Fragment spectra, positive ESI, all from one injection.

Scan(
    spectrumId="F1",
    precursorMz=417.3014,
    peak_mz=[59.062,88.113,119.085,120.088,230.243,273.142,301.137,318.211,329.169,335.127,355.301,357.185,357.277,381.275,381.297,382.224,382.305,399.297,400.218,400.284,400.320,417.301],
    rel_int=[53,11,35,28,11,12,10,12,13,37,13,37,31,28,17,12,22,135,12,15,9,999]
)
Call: Tentative composition C26H41O4+. Observed at 0.8 min.

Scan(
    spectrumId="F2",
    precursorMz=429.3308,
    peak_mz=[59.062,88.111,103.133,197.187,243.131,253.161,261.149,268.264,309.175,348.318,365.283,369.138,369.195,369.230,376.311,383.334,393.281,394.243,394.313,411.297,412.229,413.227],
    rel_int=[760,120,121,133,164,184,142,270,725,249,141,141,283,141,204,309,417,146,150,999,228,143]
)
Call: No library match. No confident formula. Fragments with one fitting formula: 88.111 C5H14N+. Observed at 0.9 min.

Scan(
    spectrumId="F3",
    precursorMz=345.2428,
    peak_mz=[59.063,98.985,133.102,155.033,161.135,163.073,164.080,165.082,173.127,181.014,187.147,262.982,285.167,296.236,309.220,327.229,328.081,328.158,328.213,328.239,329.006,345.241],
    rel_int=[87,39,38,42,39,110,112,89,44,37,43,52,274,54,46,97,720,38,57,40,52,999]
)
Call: Tentative composition C22H33O3+. A better scan would help confirm this. Observed at 0.9 min.

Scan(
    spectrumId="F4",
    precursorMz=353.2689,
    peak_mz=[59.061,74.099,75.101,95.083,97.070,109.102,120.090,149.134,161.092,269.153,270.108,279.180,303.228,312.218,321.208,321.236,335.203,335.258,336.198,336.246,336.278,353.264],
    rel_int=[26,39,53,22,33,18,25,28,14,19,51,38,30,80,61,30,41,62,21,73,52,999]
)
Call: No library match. No confident formula. Precursor loses H2O to 335.258. Fragments with one fitting formula: 109.102 C8H13+, 59.061 C2H7N2+. Observed at 1.0 min.

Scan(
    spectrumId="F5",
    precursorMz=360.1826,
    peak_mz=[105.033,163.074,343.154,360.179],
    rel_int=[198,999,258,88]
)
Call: [M+NH4]+ of C20H22O5; a weak lead is Di(propylene glycol) dibenzoate, CC(COCC(C)OC(=O)c1ccccc1)OC(=O)c1ccccc1 or something close to it. Observed at 1.0 min.
Peak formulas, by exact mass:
- 360.179 C20H26NO5+ (precursor)
- 343.154 C20H23O5+
- 163.074 C10H11O2+
- 105.033 C7H5O+
Structure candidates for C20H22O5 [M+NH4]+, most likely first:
- Di(propylene glycol) dibenzoate, CC(COCC(C)OC(=O)c1ccccc1)OC(=O)c1ccccc1, p=0.40
- 3-(3-benzoyloxypropoxy)propyl benzoate, O=C(OCCCOCCCOC(=O)c1ccccc1)c1ccccc1, p=0.08
- 2-(2-benzoyloxypropoxy)propyl benzoate, CC(COC(=O)c1ccccc1)OCC(C)OC(=O)c1ccccc1, p=0.04
- 2-(1-benzoyloxypropan-2-yloxy)propyl benzoate, CC(COC(=O)c1ccccc1)OC(C)COC(=O)c1ccccc1, p=0.03
- none of these, p=0.45

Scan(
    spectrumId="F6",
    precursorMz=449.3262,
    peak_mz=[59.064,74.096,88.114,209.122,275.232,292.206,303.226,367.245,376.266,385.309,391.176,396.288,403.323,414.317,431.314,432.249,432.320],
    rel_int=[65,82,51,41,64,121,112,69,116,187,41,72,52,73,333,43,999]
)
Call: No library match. Formula candidates: C27H45O5+ (score 0.92, explains 50%). Under C27H45O5+: main product ions: 431.314 C27H43O4+, 403.323 C26H43O3+, 385.309 C26H41O2+, 367.245 C21H35O5+. Precursor loses H2O to 431.314, CH2O2 + H2O to 385.309. Observed at 1.0 min.

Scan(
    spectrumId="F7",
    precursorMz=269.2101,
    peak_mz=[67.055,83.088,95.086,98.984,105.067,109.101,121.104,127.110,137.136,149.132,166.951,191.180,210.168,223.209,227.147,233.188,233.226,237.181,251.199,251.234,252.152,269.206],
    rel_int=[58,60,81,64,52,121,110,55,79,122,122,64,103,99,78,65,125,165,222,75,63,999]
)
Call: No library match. No confident formula. Precursor loses H2O to 251.199, 2 H2O to 233.188. Fragments with one fitting formula: 109.101 C8H13+, 95.086 C7H11+, 67.055 C5H7+. Observed at 1.1 min.

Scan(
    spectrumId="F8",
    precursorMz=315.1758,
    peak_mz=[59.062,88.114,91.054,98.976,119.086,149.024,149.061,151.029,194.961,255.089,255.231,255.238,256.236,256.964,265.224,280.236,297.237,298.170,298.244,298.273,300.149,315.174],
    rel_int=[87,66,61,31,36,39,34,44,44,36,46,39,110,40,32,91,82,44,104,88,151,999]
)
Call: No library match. No confident formula. Fragments with one fitting formula: 119.086 C9H11+, 91.054 C7H7+. Often a marker: 91.054 (benzyl or tropylium); isomers are possible. Observed at 1.2 min.

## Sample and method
Species: Mus musculus
Method: QTOF positive mode
Material: macrophages
Genotype: RAGE knockout
Title: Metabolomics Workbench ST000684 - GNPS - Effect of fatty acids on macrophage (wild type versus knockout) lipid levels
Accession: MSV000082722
